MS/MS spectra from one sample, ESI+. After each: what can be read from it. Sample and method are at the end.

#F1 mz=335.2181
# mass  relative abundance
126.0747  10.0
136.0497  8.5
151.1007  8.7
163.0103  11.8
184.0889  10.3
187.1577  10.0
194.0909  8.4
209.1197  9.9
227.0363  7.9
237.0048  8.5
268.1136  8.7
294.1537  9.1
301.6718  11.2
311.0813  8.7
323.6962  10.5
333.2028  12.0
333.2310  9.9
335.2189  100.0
Tentative composition C18H32NaO4+. This scan alone may not settle the call. It comes off at 314 s.

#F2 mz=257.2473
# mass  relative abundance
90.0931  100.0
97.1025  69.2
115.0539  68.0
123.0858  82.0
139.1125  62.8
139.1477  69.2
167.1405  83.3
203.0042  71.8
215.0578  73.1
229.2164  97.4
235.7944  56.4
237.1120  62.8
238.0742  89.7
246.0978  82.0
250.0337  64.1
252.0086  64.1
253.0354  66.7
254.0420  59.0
Tentative composition C16H33O2+. Much of the strong signal is not assigned to this ion. It comes off at 297 s.

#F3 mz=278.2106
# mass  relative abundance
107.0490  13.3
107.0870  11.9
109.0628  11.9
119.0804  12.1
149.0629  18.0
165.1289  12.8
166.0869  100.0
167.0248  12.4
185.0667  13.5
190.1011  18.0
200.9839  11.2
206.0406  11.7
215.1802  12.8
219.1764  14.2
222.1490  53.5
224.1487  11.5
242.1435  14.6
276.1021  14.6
Tentative composition C17H28NO2+. It comes off at 314 s.

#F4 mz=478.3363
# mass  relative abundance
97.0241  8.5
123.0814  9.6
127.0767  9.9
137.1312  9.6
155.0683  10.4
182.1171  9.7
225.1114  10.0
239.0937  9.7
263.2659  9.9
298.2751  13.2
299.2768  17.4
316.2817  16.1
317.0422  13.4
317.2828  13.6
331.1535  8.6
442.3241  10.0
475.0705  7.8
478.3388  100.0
Neutral losses: C6H10O5 to 316.2817. Small ions: 123.0814 C8H11O+. It comes off at 296 s.

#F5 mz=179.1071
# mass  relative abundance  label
91.0562  9.3
107.0419  5.2
118.0410  6.5
119.0610  5.6
120.0566  5.9
122.0713  6.2
123.0454  5.6
132.0528  6.7
133.0576  6.8
138.0678  70.1  C8H10O2+•
139.0701  9.5
147.0449  6.3
148.0616  5.7
149.0613  12.8
151.0746  12.4  C9H11O2+ (loss of C2H4)
164.0837  100.0  C10H12O2+•
165.0878  14.4
179.1073  62.0  C11H15O2+ (precursor)
Likely formula C11H14O2 ([M+H]+, ion C11H15O2+). This scan alone may not settle the call. It comes off at 304 s.
Structure candidates for C11H14O2 [M+H]+, most likely first: Methyl eugenol, C=CCc1ccc(OC)c(OC)c1: 0.21 | 2-cyclopropyl-1,3-dimethoxybenzene, COc1cccc(OC)c1C1CC1: 0.07 | 3-(3,5-dimethoxyphenyl)-1-propene, C=CCc1cc(OC)cc(OC)c1: 0.06 | 3-methyleugenol, C=CCc1ccc(O)c(OC)c1C: 0.04 | not listed: 0.62

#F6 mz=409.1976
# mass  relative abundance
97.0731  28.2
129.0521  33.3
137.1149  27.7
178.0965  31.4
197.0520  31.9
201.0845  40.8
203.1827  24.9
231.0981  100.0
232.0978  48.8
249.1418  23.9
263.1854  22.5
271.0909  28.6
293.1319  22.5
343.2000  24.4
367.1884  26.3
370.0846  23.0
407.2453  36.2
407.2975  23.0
Neutral losses: C2H2O to 367.1884. It comes off at 307 s.

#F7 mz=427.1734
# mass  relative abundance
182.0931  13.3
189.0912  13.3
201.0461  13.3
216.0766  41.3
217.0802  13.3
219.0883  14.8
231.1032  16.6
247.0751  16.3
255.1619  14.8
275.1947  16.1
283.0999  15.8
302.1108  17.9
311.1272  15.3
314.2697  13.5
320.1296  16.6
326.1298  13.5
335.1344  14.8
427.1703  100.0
Tentative composition C22H28NaO7+. This scan alone may not settle the call. It comes off at 299 s.

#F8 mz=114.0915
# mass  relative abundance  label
96.0786  17.7
97.0652  23.7  C6H9O+ (loss of NH3)
114.0920  100.0  C6H12NO+ (precursor)
Ion formula C6H12NO+; adduct and structure open. This scan alone may not settle the call. It comes off at 309 s.

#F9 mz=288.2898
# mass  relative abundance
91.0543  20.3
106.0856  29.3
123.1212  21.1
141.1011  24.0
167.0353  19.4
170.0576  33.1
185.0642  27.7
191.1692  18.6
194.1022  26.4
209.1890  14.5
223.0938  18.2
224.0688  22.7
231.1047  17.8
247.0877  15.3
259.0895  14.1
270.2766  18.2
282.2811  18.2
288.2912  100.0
Tentative composition C17H38NO2+. Much of the strong signal is not assigned to this ion. It comes off at 304 s.

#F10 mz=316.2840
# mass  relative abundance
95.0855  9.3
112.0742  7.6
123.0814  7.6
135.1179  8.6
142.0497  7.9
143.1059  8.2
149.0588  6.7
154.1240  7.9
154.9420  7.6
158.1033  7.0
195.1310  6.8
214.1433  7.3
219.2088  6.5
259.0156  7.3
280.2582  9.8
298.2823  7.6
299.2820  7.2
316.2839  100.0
Tentative composition C18H38NO3+. This scan alone may not settle the call. It comes off at 311 s.

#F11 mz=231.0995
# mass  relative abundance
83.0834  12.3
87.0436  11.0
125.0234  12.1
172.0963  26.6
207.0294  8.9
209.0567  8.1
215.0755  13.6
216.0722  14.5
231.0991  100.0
Ion formula C12H16NaO3+; adduct and structure open. Another ion of the same compound would help confirm this. It comes off at 300 s.

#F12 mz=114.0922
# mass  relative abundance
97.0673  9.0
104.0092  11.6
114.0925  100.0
Ion formula C6H12NO+; adduct and structure open. This scan alone may not settle the call. It comes off at 318 s.

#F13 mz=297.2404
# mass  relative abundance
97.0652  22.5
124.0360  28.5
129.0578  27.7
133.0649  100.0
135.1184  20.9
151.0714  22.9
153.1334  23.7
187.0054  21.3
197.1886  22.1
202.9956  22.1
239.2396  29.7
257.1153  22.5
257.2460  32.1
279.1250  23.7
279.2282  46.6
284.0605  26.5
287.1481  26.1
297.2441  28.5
Neutral losses: H2O to 279.2282. Small ions: 97.0652 C6H9O+. It comes off at 310 s.

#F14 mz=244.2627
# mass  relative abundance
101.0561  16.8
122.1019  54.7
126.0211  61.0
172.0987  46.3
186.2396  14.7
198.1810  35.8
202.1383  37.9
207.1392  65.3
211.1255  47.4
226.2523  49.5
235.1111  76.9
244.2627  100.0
Tentative composition C15H34NO+. This scan alone may not settle the call. Much of the strong signal is not assigned to this ion. It comes off at 311 s.

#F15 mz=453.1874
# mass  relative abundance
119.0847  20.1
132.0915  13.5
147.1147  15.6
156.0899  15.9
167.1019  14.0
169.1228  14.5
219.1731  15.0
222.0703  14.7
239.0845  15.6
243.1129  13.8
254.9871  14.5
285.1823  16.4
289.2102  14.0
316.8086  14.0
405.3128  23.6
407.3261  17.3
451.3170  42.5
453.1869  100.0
Small ions: 169.1228 C10H17O2+, 119.0847 C9H11+. It comes off at 312 s.

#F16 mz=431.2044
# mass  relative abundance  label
120.0543  9.8
129.0528  12.6
133.0276  8.3  C8H5O2+
133.0656  100.0  C9H9O+
134.0674  24.7
147.0701  9.4
151.0747  13.0  C9H11O2+
168.0766  11.5
186.0036  9.0
194.0909  15.3
209.1183  53.1  C12H17O3+
279.1226  20.9  C15H19O5+
280.1256  11.9  C22H16+•
289.1560  10.4
297.1327  76.3  C15H21O6+
298.1335  18.6
422.2572  10.6
429.2784  9.8
Tentative composition C24H31O7+. This scan alone may not settle the call. It comes off at 310 s.

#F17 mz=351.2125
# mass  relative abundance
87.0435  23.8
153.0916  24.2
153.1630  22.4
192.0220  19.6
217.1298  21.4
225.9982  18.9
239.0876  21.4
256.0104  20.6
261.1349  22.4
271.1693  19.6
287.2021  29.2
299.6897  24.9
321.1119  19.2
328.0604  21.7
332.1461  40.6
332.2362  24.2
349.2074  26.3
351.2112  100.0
Small ions: 153.1630 C11H21+, 87.0435 C4H7O2+. It comes off at 308 s.

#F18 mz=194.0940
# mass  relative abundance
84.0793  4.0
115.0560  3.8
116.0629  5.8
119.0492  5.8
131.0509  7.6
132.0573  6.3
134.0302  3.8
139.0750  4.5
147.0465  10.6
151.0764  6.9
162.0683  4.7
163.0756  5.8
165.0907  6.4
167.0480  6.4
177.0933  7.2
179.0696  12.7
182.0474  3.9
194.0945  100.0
Neutral losses: CH4O to 162.0683. Small ions: 151.0764 C9H11O2+. It comes off at 308 s.

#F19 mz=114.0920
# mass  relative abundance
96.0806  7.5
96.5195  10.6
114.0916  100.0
Ion formula C6H12NO+; adduct and structure open. This scan alone may not settle the call. It comes off at 315 s.

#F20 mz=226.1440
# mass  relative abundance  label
93.0733  8.3
106.0753  9.6
109.0650  8.6  C7H9O+
109.1003  7.2  C8H13+
114.0878  10.8
121.1001  7.3
146.0677  8.3
149.0988  11.7
153.0512  7.8
154.0564  8.9
168.0783  54.7  C9H12O3+•
169.0842  7.9
178.1045  9.8
181.0884  9.5
194.0935  35.0  C11H14O3+•
209.1170  100.0  C12H17O3+ (loss of NH3)
209.1523  8.2
210.1198  23.4
Ion formula C12H20NO3+; adduct and structure open. This scan alone may not settle the call. It comes off at 303 s.

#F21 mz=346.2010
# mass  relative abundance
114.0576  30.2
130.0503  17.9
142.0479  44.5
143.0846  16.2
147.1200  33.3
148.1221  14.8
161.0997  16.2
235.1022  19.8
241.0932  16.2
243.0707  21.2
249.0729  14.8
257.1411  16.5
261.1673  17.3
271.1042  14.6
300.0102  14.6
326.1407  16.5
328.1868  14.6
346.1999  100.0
Small ions: 130.0503 C5H8NO3+. It comes off at 304 s.

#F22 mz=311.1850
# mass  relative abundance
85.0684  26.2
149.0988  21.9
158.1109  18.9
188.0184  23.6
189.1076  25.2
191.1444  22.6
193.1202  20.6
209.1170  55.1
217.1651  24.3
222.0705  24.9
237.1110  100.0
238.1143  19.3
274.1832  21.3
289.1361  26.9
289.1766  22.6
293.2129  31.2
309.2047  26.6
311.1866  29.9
Tentative composition C17H27O5+. The call may need more than this one scan. Much of the strong signal is not assigned to this ion. It comes off at 306 s.

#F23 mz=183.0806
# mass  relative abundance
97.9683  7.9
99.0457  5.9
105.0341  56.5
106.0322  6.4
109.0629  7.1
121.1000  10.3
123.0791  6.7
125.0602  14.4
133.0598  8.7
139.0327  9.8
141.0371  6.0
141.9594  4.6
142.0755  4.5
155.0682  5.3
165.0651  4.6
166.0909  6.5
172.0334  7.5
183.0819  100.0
Likely formula C13H10O ([M+H]+, ion C13H11O+). It comes off at 315 s.

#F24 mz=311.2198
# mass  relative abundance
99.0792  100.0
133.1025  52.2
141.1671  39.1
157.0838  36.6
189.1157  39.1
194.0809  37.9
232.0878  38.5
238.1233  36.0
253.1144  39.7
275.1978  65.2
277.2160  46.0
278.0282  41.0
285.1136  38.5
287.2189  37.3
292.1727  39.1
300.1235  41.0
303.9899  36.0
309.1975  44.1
Tentative composition C18H31O4+. This scan alone may not settle the call. Much of the strong signal is not assigned to this ion. It comes off at 311 s.

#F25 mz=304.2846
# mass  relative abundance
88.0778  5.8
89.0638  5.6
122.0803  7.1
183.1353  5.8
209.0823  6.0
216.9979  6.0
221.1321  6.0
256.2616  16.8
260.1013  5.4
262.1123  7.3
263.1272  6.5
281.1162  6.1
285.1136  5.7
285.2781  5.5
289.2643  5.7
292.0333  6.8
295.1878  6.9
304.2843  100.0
Tentative composition C17H38NO3+. It comes off at 313 s.

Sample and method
Organism: Homo sapiens
Mass spectrometer: maXis
Preparation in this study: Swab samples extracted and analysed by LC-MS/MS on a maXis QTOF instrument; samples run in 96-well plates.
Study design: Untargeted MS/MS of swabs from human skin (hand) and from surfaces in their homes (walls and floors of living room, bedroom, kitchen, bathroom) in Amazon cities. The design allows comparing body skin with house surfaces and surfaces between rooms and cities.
This injection: material: skin of right hand
Project: Amazon skin and environmental samples
